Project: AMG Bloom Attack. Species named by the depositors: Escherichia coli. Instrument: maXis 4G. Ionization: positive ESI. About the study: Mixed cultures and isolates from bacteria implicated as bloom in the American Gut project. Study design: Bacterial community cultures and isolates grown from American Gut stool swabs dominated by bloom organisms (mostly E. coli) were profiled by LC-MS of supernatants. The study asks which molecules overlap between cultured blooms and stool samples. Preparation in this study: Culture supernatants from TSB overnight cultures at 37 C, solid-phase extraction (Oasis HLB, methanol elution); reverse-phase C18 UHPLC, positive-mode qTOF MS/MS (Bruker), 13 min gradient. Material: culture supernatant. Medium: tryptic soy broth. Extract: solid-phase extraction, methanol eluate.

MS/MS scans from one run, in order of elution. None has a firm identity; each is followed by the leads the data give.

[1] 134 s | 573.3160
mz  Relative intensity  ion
98.059  0.008  C5H8NO+
112.086  0.068  C5H10N3+
115.086  0.010  C5H11N2O+
116.070  0.022  C5H10NO2+
120.080  0.047  C8H10N+
127.086  0.049  C6H11N2O+
140.081  0.019  C6H10N3O+
152.082  0.009  C7H10N3O+
154.097  0.021  C7H12N3O+
155.081  0.081  C7H11N2O2+
156.083  0.008
157.109  0.026
169.108  0.125  C7H13N4O+
170.111  0.012
186.134  0.015  C7H16N5O+
197.103  0.068
214.130  0.010
216.098  0.008
217.133  0.063  C13H17N2O+
245.129  0.034
249.134  0.008
263.139  0.021
274.155  0.009
294.158  0.009  C18H20N3O+
302.149  0.008
314.172  0.015
331.162  0.024
413.230  0.045
414.234  0.012
428.214  0.023
430.257  0.018
459.236  0.015
476.263  0.022
556.288  0.024  C27H38N7O6+
557.288  0.009
573.316  1.000  C27H41N8O6+ precursor
[M+H]+ of C27H40N8O6; a weak lead is NC(N)=NCCCC(N)C(=O)NCC(=O)N1CCCC1C(=O)NC(Cc1ccccc1)C(=O)N1CCCC1C(=O)O or something close to it. Class: Polypeptides.
Ranked candidates for C27H40N8O6 [M+H]+: NC(N)=NCCCC(N)C(=O)NCC(=O)N1CCCC1C(=O)NC(Cc1ccccc1)C(=O)N1CCCC1C(=O)O: 14%; none of these: 86%

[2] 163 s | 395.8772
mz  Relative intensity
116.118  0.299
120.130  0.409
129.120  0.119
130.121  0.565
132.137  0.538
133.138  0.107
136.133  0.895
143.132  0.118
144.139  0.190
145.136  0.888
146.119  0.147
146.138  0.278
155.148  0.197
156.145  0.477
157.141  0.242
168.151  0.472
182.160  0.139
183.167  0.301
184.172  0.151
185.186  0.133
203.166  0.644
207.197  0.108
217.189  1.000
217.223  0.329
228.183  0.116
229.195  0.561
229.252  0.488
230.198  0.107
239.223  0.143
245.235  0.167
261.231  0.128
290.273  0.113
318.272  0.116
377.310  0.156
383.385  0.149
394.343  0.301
Low-mass fragments fit 132.137 C7H18NO+, 116.118 C5H14N3+.

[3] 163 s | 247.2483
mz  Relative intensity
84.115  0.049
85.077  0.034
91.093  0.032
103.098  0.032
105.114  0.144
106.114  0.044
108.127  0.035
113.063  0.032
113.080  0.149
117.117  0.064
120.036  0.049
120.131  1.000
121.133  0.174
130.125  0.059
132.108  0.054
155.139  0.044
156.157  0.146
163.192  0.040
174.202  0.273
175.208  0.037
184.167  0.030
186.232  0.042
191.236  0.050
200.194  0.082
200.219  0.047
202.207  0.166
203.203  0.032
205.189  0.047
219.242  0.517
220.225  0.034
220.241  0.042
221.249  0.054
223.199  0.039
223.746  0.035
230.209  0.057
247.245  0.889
Low-mass fragments fit 105.114 C3H13N4+.

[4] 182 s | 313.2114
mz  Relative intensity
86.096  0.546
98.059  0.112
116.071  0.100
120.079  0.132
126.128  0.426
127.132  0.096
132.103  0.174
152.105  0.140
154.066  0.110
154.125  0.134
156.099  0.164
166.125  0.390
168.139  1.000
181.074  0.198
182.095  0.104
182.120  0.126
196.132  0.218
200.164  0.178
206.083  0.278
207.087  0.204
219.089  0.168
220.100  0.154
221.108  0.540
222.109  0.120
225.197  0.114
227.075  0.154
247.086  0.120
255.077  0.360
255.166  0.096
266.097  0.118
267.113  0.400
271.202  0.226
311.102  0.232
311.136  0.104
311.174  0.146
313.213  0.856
Low-mass fragments fit 126.128 C8H16N+, 116.071 C5H10NO2+, 86.096 C5H12N+.

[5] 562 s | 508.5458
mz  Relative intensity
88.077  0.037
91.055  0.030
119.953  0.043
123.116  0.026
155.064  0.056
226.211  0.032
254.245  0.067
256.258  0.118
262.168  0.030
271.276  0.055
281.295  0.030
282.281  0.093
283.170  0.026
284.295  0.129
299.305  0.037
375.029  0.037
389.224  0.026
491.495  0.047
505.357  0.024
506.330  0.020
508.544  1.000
Ion formula probably C34H70NO+. A better scan would help confirm this.
